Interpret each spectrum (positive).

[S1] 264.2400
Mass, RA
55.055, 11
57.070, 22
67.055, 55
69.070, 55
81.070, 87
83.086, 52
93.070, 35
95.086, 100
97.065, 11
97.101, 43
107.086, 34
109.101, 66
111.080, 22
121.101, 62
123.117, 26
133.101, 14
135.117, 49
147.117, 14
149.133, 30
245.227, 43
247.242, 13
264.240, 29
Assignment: Ion formula probably C18H31O+. The selected precursor is its M+1 isotope peak. (p = 0.62). RT 481 s.

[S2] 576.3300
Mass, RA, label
51.922, 5, 
57.070, 12, C4H9+
71.086, 15, C5H11+
81.034, 100, C5H5O+
85.102, 7, C6H13+
95.085, 9, C7H11+
117.892, 7, 
151.985, 9, 
161.890, 7, 
216.117, 8, 
251.094, 9, 
269.105, 14, C16H15NO3+•
435.311, 87, C26H43O5+
462.407, 8, 
478.449, 8, 
Assignment: C28H51NO9P+; most likely C28H50NO9P as [M+H]+. No structure assigned. Class: Glycerophospholipids. (p = 0.86). RT 388 s.
Possible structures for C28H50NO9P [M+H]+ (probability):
  CCCCCCCCCCCCCCCC(=O)OCC(COP(=O)(O)OCCN)OC(=O)CCc1ccco1 (in silico), p=20%
  not listed, p=80%

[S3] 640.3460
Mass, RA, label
57.070, 29, C4H9+
71.086, 25, C5H11+
81.070, 9, C6H9+
83.086, 7, C6H11+
85.101, 9, C6H13+
87.044, 48, C4H7O2+
95.086, 10, C7H11+
109.101, 9, C8H13+
115.039, 35, C5H7O3+
184.074, 13, C5H15NO4P+
267.272, 7, 
289.312, 6, 
341.307, 26, C24H39N+•
435.455, 7, 
455.337, 100, C26H47O6+
456.343, 10, C22H51NO6P+
521.570, 8, 
Assignment: A weak lead: PS 23:1;O2, C29H54NO12P, [M+H]+. (p = 0.89). RT 446 s.

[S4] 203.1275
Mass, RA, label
55.055, 26, C4H7+
67.055, 8, C5H7+
69.070, 7, C5H9+
79.055, 9, C6H7+
81.070, 14, C6H9+
83.086, 24, C6H11+
91.054, 13, C7H7+
93.070, 15, C7H9+
97.101, 100, C7H13+
107.085, 28, C8H11+
111.969, 17, 
112.967, 9, 
117.070, 7, C9H9+
119.086, 10, C9H11+
121.957, 7, 
125.096, 97, C8H13O+
133.065, 7, C9H9O+
133.102, 8, 
135.081, 21, C9H11O+
153.091, 15, C9H13O2+
157.102, 16, 
203.128, 22, C10H19O4+ (precursor)
Assignment: [M+H]+ of C10H18O4; best candidate, uncertain: COC(=O)CCCCCCCC(=O)O. (p = 0.63). RT 347 s.
Possible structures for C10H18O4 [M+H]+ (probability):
  COC(=O)CCCCCCCC(=O)O, p=63%
  Sebacic acid, O=C(O)CCCCCCCCC(=O)O, p=9%
  not listed, p=28%

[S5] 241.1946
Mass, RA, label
57.034, 9, 
67.054, 7, C5H7+
69.070, 16, C5H9+
71.049, 22, 
79.054, 18, C6H7+
81.070, 7, C6H9+
93.070, 10, C7H9+
95.086, 7, C7H11+
107.085, 8, C8H11+
117.070, 7, C9H9+
121.101, 18, C9H13+
129.070, 19, C10H9+
131.085, 23, C10H11+
139.111, 10, 
143.085, 19, C11H11+
157.101, 18, C12H13+
171.116, 31, C13H15+
173.133, 26, C13H17+
185.133, 26, C14H17+
199.149, 25, C15H19+
209.117, 32, 
241.195, 100, C18H25+ (precursor)
Assignment: Ion formula C18H25+; adduct and structure open. (p = 0.99). RT 304 s.

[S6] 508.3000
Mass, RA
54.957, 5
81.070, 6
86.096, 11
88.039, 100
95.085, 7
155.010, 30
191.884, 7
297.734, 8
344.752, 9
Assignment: Small ions: 95.085 C7H11+, 88.039 C3H6NO2+, 86.096 C5H12N+, 81.070 C6H9+. RT 460 s.

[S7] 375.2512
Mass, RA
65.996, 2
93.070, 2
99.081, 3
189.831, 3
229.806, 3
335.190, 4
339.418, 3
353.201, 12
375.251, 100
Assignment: Small ions: 99.081 C6H11O+, 93.070 C7H9+. RT 422 s.

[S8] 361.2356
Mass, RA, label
51.984, 3, 
53.024, 2, 
55.055, 3, C4H7+
67.055, 4, C5H7+
71.086, 5, C5H11+
82.924, 3, 
91.054, 3, C7H7+
97.101, 6, C7H13+
121.101, 4, C9H13+
125.096, 12, C8H13O+
151.112, 3, C10H15O+
163.167, 3, 
203.127, 4, C10H19O4+
265.910, 4, 
361.236, 100, C20H34NaO4+ (precursor)
Assignment: Ion formula probably C20H34NaO4+. This scan alone may not settle the call. (p = 0.75). RT 425 s.

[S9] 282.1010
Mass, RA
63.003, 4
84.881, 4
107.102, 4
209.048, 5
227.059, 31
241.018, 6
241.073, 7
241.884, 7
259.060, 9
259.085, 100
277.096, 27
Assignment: Likely metal adduct ion. (p = 0.72). RT 246 s.

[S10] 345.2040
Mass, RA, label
55.018, 22, C3H3O+
55.055, 20, C4H7+
67.055, 23, C5H7+
71.086, 61, C5H11+
81.070, 46, C6H9+
85.065, 42, C5H9O+
93.070, 20, C7H9+
99.081, 43, C6H11O+
101.060, 50, C5H9O2+
125.096, 76, C8H13O+
129.055, 19, C6H9O3+
157.101, 19, C12H13+
159.081, 19, C11H11O+
173.097, 19, C12H13O+
189.128, 18, C13H17O+
199.113, 19, 
201.091, 20, 
217.123, 47, 
269.191, 48, C19H25O+
297.186, 26, 
315.197, 71, 
329.210, 100, 
Assignment: Ion formula probably C19H30NaO4+. (p = 0.53). RT 346 s.

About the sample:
Species: Mus musculus
Instrument: Q Exactive
Extract: methanol-water (1:1)
Method: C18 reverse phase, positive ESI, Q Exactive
Sex: female
Study: ABX 3D Mouse Plates 17-21
